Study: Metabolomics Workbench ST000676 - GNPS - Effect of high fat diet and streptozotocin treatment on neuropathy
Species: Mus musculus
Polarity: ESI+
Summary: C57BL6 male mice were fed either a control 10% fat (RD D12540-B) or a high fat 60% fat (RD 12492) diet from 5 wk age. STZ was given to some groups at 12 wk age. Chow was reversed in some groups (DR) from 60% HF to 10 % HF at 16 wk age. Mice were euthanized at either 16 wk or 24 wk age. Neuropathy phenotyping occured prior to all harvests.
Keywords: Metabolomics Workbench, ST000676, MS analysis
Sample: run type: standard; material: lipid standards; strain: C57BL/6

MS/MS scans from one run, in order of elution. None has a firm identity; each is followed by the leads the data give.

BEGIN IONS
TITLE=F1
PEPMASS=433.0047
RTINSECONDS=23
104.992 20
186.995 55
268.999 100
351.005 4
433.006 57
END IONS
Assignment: Reads as salt cluster ion (C10H15O10Na6+).

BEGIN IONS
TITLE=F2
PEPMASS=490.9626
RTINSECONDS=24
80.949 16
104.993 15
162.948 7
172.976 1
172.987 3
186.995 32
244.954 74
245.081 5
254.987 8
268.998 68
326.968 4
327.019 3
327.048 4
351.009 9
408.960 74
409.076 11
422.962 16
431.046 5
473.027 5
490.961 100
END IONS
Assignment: Reads as salt cluster ion (C10H15O10ClNa7+).

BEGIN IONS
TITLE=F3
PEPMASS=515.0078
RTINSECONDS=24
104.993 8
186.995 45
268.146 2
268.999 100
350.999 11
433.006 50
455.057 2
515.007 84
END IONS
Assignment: Reads as salt cluster ion (C12H18O12Na7+).

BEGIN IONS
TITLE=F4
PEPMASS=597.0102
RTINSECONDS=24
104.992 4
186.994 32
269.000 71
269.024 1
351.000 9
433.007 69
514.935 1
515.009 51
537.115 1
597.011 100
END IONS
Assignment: Reads as salt cluster ion (C14H21O14Na8+).

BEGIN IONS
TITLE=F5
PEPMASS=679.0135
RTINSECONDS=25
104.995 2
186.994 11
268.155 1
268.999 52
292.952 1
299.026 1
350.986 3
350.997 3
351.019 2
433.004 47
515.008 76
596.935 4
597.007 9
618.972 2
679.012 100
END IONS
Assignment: Reads as salt cluster ion (C16H24O16Na9+).

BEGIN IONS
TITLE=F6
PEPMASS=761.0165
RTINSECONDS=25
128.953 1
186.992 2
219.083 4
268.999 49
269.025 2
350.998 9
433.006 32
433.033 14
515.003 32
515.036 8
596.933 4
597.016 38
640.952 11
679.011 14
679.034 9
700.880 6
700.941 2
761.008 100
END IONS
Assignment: Reads as salt cluster ion (C18H27O18Na10+).

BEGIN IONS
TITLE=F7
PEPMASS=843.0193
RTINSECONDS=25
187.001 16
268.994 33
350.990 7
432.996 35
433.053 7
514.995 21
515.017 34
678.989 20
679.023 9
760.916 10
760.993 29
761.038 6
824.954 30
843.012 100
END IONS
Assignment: Reads as salt cluster ion (C20H30O20Na11+). This scan alone may not settle the call.

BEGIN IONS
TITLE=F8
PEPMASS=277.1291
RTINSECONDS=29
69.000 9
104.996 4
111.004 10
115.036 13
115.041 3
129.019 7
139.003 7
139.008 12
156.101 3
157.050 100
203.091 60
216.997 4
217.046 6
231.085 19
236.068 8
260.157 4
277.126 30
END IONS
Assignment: Tentatively Triethyl citrate, CCOC(=O)CC(O)(CC(=O)OCC)C(=O)OCC (C12H20O7, [M+H]+). Class: Carboxylic acids and derivatives. This scan alone may not settle the call.
Peaks: 157.050 = C7H9O4+; 203.091 = C9H15O5+; 231.085 = C10H15O6+; 277.126 = C12H21O7+ precursor
Structure candidates for C12H20O7 [M+H]+, most likely first: Triethyl citrate, CCOC(=O)CC(O)(CC(=O)OCC)C(=O)OCC: 65%; CCOC(=O)C1OC(C)(OCC)OC1C(=O)OCC: 4%; diethyl 3-hydroxy-3-(2-methoxyacetyl)pentanedioate, CCOC(=O)CC(O)(CC(=O)OCC)C(=O)COC: 3%; something else: 28%

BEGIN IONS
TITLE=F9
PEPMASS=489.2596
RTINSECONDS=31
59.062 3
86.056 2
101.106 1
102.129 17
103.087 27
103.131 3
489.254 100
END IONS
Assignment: Fragments with one fitting formula: 103.087 C4H11N2O+, 102.129 C6H16N+.

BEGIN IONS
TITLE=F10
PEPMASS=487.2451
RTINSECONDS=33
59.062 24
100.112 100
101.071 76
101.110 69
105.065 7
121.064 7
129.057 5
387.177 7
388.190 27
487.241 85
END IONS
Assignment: Fragments with one fitting formula: 101.071 C4H9N2O+, 100.112 C6H14N+.

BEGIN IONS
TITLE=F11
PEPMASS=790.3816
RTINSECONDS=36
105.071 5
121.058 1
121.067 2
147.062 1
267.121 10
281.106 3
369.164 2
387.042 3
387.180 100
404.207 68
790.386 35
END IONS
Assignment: Likely formula C22H26O6 ([2M+NH4]+, ion C44H56NO12+). This ion alone may not settle the call.
Peaks: 267.121 = C14H19O5+; 387.180 = C22H27O6+; 404.207 = C22H30NO6+; 790.386 = C44H56NO12+ precursor

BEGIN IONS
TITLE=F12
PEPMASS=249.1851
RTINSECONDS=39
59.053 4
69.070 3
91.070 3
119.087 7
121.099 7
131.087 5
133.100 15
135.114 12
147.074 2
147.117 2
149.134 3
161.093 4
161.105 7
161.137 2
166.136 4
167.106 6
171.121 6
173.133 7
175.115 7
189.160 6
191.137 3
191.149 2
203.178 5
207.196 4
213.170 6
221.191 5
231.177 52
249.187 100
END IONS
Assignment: Likely formula C16H24O2 ([M+H]+, ion C16H25O2+).

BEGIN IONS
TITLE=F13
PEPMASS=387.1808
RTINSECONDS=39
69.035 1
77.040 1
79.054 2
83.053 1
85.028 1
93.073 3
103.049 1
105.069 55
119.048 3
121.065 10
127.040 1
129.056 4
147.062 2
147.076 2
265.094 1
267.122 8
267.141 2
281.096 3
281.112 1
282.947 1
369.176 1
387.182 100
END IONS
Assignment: Likely formula C22H26O6 ([M+H]+, ion C22H27O6+).
Peaks: 105.069 = C8H9+; 119.048 = C8H7O+; 121.065 = C8H9O+; 267.122 = C14H19O5+; 387.182 = C22H27O6+ precursor
Structure candidates for C22H26O6 [M+H]+, most likely first: Cc1ccc(C2OC3COC(c4ccc(C)cc4)OC3C(C(O)CO)O2)cc1: 51%; Cc1ccc(C2OCC(C3OC(c4ccc(C)cc4)OC3C(O)CO)O2)cc1: 5%; Cc1ccc(C2OCC(C(O)C(O)C3COC(c4ccc(C)cc4)O3)O2)cc1: 4%; something else: 40%

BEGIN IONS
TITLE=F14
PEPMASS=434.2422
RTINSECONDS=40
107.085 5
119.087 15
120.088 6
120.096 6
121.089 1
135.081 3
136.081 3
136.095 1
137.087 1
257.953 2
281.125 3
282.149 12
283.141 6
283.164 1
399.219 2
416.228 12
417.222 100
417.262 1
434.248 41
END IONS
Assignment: Ion formula probably C26H32N3O3+. This scan alone may not settle the call.

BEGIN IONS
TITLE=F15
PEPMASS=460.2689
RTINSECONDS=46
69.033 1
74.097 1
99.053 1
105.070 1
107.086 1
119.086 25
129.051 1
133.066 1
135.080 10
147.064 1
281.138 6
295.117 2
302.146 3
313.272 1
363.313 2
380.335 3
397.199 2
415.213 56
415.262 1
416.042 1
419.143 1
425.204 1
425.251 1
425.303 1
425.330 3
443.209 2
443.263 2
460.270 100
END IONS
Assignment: Ion formula probably C26H38NO6+.
Peaks: 119.086 = C9H11+; 135.080 = C9H11O+; 281.138 = C15H21O5+; 415.213 = C24H31O6+; 460.270 = C26H38NO6+ precursor

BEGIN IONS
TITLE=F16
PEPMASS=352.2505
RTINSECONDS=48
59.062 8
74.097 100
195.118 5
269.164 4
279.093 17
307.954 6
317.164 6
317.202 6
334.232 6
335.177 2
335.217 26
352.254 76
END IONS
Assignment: Fragments with one fitting formula: 74.097 C4H12N+. Formula candidates: C20H34NO4+ (27% of fragment height).

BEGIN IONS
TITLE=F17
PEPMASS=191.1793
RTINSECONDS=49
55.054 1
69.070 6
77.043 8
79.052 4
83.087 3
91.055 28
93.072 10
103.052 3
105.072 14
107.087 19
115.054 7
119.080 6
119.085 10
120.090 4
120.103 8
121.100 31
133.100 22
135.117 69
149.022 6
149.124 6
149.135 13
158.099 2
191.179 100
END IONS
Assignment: Composition C14H23+; not identified further. This scan alone may not settle the call.
Peaks: 69.070 = C5H9+; 119.085 = C9H11+; 121.100 = C9H13+; 133.100 = C10H13+; 135.117 = C10H15+; 191.179 = C14H23+ precursor

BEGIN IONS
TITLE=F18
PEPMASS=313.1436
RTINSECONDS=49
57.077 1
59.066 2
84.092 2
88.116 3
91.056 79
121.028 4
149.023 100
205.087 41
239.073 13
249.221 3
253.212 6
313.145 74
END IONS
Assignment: Ion formula probably C19H21O4+. May be an in-source fragment.
Peaks: 121.028 = C7H5O2+; 149.023 = C8H5O3+; 205.087 = C12H13O3+; 313.145 = C19H21O4+ precursor

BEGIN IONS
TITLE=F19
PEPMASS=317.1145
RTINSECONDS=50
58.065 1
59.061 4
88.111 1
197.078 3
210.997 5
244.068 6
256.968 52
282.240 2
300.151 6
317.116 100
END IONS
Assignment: Composition C16H22KO4+; not identified further. This ion alone may not settle the call.
